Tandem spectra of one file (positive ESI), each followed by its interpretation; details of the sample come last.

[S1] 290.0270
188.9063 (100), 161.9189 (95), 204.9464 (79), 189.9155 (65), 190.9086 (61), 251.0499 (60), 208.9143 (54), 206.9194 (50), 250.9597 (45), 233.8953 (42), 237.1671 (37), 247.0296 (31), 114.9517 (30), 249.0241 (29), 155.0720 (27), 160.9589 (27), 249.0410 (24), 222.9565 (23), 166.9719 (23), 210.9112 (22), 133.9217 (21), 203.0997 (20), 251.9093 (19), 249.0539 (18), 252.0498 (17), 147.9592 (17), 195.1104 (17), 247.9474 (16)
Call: Likely inorganic or metal-containing ion. It comes off at 284 s.

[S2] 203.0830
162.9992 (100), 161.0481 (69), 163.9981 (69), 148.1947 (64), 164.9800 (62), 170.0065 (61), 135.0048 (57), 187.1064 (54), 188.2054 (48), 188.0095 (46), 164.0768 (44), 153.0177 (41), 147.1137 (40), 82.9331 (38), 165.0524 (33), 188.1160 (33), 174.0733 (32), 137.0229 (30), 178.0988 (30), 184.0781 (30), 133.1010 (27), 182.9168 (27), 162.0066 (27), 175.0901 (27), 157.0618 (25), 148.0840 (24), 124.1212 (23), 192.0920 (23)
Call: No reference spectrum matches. Formula: undetermined. It comes off at 257 s.

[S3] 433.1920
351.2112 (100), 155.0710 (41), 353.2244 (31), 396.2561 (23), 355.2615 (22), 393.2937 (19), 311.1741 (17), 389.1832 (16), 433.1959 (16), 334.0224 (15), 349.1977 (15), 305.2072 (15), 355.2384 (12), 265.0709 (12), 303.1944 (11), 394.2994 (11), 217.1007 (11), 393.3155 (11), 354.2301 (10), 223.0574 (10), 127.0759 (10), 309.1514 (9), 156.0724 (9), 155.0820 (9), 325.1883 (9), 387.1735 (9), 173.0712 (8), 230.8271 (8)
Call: Best ion formula, uncertain: C22H35Cl2O4+. It comes off at 279 s.

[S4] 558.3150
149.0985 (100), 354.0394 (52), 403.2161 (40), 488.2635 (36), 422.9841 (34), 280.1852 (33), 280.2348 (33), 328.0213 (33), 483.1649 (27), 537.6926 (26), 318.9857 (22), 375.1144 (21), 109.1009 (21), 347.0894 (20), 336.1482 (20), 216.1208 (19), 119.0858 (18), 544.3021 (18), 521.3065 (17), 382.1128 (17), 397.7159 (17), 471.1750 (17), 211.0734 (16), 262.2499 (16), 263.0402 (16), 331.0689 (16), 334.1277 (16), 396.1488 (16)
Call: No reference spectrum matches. Formula: undetermined. Fragments with one fitting formula: 119.0858 C9H11+, 109.1009 C8H13+. It comes off at 302 s.

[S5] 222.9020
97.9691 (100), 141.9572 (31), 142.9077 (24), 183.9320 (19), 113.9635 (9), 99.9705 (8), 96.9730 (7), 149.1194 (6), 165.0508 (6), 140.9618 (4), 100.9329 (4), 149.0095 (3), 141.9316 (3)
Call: Likely inorganic or metal-containing ion. It comes off at 232 s.

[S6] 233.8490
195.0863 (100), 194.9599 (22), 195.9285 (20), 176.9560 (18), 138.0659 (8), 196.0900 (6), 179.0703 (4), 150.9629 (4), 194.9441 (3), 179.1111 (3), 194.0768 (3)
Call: Likely inorganic or metal-containing ion. A better scan would help confirm this. It comes off at 234 s.

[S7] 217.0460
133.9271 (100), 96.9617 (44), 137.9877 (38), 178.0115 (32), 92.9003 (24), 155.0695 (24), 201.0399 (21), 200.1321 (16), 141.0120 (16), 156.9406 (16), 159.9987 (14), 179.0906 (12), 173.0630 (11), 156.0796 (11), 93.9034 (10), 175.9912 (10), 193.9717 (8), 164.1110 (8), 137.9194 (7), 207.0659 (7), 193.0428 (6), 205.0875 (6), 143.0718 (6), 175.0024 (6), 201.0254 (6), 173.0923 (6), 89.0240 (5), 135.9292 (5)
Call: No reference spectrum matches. Formula: undetermined. Fragments with one fitting formula: 89.0240 C3H5O3+. It comes off at 229 s.

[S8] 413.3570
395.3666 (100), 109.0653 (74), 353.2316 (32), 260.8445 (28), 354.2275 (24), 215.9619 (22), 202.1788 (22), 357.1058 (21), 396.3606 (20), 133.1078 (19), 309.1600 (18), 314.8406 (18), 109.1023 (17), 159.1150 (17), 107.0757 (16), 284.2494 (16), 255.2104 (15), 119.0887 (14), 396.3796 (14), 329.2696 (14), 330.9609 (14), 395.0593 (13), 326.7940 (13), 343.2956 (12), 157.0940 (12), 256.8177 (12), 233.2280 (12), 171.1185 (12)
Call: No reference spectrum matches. Formula: undetermined. Fragments with one fitting formula: 109.0653 C7H9O+. It comes off at 262 s.

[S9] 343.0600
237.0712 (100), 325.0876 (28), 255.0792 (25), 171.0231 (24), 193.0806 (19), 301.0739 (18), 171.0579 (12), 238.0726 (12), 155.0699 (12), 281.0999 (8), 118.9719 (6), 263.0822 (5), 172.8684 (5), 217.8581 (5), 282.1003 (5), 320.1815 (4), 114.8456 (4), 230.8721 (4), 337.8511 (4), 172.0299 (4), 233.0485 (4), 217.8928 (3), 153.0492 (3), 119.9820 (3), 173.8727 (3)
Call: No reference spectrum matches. Tentative formulas, best first: C13H15N2O7S+ 0.57. The first would be C13H14N2O7S as [M+H]+. If C13H15N2O7S+: fragment formulas: 255.0792 C11H15N2O3S+, 193.0806 C10H13N2S+, 171.0231 C6H7N2O2S+, 155.0699 C8H11O3+. It comes off at 226 s.

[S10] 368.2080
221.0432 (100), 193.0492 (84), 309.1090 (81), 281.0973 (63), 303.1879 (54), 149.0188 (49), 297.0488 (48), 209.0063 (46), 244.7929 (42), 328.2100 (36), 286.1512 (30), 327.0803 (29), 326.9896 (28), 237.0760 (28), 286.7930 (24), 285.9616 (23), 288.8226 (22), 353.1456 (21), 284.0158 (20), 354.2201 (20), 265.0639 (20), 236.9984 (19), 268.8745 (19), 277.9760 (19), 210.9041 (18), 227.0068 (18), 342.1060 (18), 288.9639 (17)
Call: Best ion formula, uncertain: C19H30NO6+. Some main peaks are unassigned, so the spectrum may be mixed. It comes off at 282 s.

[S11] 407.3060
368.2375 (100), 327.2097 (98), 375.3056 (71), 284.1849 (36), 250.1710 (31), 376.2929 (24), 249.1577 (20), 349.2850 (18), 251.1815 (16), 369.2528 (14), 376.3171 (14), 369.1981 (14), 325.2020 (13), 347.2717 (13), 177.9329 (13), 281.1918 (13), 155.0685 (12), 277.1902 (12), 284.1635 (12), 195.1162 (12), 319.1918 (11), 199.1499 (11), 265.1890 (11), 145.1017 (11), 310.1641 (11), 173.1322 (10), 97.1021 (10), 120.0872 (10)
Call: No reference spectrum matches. Formula: undetermined. Fragments with one fitting formula: 173.1322 C13H17+, 145.1017 C11H13+, 97.1021 C7H13+. It comes off at 298 s.

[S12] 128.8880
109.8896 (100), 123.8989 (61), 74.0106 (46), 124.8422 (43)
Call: Likely inorganic or metal-containing ion. It comes off at 266 s.

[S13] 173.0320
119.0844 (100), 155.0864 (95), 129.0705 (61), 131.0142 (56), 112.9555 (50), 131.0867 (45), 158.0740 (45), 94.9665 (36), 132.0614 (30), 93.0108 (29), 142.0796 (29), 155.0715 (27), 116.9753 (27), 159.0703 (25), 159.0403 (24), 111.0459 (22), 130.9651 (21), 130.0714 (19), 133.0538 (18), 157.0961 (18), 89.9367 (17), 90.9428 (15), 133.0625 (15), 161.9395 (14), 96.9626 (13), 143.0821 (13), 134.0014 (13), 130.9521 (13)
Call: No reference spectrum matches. Formula: undetermined. It comes off at 299 s.

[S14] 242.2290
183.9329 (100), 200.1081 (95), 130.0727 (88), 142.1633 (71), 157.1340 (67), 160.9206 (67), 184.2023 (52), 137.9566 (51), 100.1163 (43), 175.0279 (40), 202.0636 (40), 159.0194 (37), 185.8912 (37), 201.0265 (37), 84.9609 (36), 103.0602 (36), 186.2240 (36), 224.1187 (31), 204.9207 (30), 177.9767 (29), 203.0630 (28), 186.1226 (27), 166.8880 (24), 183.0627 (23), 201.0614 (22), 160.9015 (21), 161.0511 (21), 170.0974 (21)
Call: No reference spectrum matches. Formula: undetermined. It comes off at 269 s.

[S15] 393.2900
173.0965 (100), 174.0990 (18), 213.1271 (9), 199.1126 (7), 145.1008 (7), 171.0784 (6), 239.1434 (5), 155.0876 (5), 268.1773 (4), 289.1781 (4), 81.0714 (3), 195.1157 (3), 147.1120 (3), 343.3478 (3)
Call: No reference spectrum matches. Tentative formulas, best first: C26H37N2O+ 0.35. Fragments with one fitting formula: 145.1008 C11H13+. It comes off at 281 s.

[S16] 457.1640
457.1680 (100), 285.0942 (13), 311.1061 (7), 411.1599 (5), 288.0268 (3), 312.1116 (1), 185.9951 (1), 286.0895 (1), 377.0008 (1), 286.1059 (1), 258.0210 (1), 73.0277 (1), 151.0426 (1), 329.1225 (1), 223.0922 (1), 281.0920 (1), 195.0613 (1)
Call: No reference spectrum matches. Formula: undetermined. Mass differences fit CH2O2 to 411.1599, C6H10O4 to 311.1061. It comes off at 259 s.

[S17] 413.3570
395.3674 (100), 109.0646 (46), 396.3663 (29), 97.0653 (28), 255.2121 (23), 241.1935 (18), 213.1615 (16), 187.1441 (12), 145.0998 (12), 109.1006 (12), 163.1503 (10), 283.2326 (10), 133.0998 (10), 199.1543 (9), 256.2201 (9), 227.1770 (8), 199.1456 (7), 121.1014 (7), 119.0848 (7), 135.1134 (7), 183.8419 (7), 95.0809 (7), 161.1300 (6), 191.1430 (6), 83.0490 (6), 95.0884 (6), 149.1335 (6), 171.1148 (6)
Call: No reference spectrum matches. Formula: undetermined. Fragments with one fitting formula: 149.1335 C11H17+, 135.1134 C5H15N2O2+, 121.1014 C9H13+, 97.0653 C6H9O+. It comes off at 297 s.

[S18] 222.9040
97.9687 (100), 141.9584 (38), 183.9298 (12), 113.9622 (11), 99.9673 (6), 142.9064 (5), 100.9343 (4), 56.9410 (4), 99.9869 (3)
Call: Likely inorganic or metal-containing ion. It comes off at 270 s.

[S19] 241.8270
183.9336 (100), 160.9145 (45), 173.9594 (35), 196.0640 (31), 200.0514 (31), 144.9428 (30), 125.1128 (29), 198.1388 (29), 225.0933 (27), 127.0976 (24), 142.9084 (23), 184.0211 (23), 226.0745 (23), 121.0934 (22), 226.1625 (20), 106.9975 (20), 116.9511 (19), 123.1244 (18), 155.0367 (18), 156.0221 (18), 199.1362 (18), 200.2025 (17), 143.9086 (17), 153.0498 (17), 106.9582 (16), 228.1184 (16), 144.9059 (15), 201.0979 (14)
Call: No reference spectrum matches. Formula: undetermined. It comes off at 265 s.

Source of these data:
Mass spectrometer: Xevo TQ MS
Study design: Pure cultures of the hyperparasitic fungus Lecanicillium psalliotae were grown on different solid substrates (oats, brown rice, white rice, coffee) to compare their metabolite profiles. Runs include blanks and a pooled QC.
Run type: blank
Project: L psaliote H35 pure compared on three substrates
